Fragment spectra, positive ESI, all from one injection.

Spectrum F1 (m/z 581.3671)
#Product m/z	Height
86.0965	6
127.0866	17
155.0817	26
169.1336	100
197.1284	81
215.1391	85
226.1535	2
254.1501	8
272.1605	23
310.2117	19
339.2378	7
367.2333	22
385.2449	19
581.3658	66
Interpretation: [M+H]+ of C28H48N6O7; a weak lead is CC(C)CC(NC(=O)C(NC(=O)C1CCCN1)C(C)C)C(=O)NCC(=O)N1CCCC1C(=O)NC(C(=O)O)C(C)C or something close to it. Class: Polypeptides. RT 149 s.
Candidates for C28H48N6O7 [M+H]+, with the chance of each: 0.42 CC(C)CC(NC(=O)C(NC(=O)C1CCCN1)C(C)C)C(=O)NCC(=O)N1CCCC1C(=O)NC(C(=O)O)C(C)C | 0.58 not listed
Peak assignments: 86.0965 C5H12N+ | 127.0866 C6H11N2O+ | 155.0817 C7H11N2O2+ | 169.1336 C9H17N2O+ | 197.1284 C10H17N2O2+ | 215.1391 C10H19N2O3+ | 254.1501 C12H20N3O3+ | 272.1605 C12H22N3O4+ | 310.2117 C16H28N3O3+ | 367.2333 C18H31N4O4+ | 385.2449 C18H33N4O5+ | 581.3658 C28H49N6O7+ precursor

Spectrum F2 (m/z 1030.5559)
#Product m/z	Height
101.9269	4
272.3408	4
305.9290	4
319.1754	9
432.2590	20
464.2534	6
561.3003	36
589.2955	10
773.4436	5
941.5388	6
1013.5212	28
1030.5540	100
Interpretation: Ion formula C46H77N11NaO14+; adduct and structure open. This ion alone may not settle the call. RT 161 s.

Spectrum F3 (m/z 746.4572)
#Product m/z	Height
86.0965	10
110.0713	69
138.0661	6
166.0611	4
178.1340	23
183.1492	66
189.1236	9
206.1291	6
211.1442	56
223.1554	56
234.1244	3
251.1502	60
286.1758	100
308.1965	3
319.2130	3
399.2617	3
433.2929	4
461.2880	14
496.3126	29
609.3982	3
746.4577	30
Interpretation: Tentative composition C36H60N9O8+. RT 162 s.
Peak assignments: 86.0965 C5H12N+ | 110.0713 C5H8N3+ | 138.0661 C6H8N3O+ | 166.0611 C7H8N3O2+ | 178.1340 C10H16N3+ | 183.1492 C10H19N2O+ | 189.1236 C8H17N2O3+ | 206.1291 C11H16N3O+ | 211.1442 C11H19N2O2+ | 223.1554 C11H19N4O+ | 286.1758 C13H24N3O4+ | 746.4577 C36H60N9O8+ precursor

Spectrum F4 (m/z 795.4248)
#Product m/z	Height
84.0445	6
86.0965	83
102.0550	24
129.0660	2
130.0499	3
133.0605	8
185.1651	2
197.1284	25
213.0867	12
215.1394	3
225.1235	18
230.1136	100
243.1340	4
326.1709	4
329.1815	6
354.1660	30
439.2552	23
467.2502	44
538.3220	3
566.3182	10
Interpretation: C36H59N8O12+; most likely C36H58N8O12 as [M+H]+. No structure assigned. RT 167 s.
Peak assignments: 84.0445 C4H6NO+ | 86.0965 C5H12N+ | 102.0550 C4H8NO2+ | 133.0605 C4H9N2O3+ | 197.1284 C10H17N2O2+ | 213.0867 C9H13N2O4+ | 225.1235 C11H17N2O3+

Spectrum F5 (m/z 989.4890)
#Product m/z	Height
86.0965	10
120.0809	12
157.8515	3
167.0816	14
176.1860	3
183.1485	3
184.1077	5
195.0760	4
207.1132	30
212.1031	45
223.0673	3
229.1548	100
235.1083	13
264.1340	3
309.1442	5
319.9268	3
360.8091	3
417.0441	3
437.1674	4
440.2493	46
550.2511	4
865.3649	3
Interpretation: Tentative composition C45H69N10O15+. This scan alone may not settle the call. RT 169 s.
Peak assignments: 86.0965 C5H12N+ | 120.0809 C8H10N+ | 167.0816 C8H11N2O2+ | 184.1077 C8H14N3O2+ | 207.1132 C11H15N2O2+ | 212.1031 C9H14N3O3+ | 229.1548 C11H21N2O3+ | 235.1083 C12H15N2O3+

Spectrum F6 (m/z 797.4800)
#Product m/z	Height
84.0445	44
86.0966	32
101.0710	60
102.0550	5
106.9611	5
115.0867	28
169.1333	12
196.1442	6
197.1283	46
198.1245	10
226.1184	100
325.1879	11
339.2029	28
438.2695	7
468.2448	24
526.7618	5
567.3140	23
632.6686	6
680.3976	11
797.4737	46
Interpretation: Tentative composition C37H65N8O11+. RT 171 s.
Peak assignments: 84.0445 C4H6NO+ | 86.0966 C5H12N+ | 101.0710 C4H9N2O+ | 102.0550 C4H8NO2+ | 115.0867 C5H11N2O+ | 169.1333 C9H17N2O+ | 196.1442 C10H18N3O+ | 197.1283 C10H17N2O2+ | 198.1245 C9H16N3O2+ | 226.1184 C10H16N3O3+ | 797.4737 C37H65N8O11+ precursor

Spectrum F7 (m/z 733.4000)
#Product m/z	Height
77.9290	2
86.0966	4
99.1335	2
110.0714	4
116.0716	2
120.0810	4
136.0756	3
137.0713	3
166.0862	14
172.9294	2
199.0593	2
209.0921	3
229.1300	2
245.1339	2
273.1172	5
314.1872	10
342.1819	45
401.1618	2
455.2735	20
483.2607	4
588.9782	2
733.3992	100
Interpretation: Small ions: 137.0713 C7H9N2O+, 120.0810 C8H10N+, 86.0966 C5H12N+. RT 172 s.

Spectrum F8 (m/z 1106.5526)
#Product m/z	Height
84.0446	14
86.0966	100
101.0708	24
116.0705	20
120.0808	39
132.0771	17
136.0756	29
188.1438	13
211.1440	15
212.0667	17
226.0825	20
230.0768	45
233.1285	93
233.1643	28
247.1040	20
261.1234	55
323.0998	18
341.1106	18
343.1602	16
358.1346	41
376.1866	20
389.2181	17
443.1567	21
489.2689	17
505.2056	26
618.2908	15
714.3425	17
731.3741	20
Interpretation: Tentative composition C53H76N11O15+. RT 178 s.
Peak assignments: 84.0446 C4H6NO+ | 86.0966 C5H12N+ | 101.0708 C4H9N2O+ | 116.0705 C5H10NO2+ | 120.0808 C8H10N+ | 132.0771 C4H10N3O2+ | 136.0756 C8H10NO+ | 188.1438 C13H18N+ | 211.1440 C11H19N2O2+ | 230.0768 C8H12N3O5+ | 233.1285 C13H17N2O2+ | 233.1643 C14H21N2O+ | 261.1234 C14H17N2O3+

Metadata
Acquired on: Q Exactive
Medium: LB agar
Run type: medium control
Dataset: Pseud Bac timecourse 2
Accession: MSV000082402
